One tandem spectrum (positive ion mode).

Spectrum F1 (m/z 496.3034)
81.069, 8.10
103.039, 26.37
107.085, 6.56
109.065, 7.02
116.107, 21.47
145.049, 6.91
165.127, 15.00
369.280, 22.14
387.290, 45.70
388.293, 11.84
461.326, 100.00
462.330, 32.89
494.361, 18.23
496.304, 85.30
Best ion formula, uncertain: C28H43NNaO5+. This scan alone may not settle the call. Retention 626 s.

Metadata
Organism or sample type: Callyspongia (sponge)
Sample metadata: extract: dichloromethane-methanol (1:1); method: C18 reversed phase, positive ESI, Bruker ImpactII Qq-TOF; material: frozen sponge tissue; setting: Solomon Islands
Dataset: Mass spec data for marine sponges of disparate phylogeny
Tags: Marine sponge, Natural products
Accession: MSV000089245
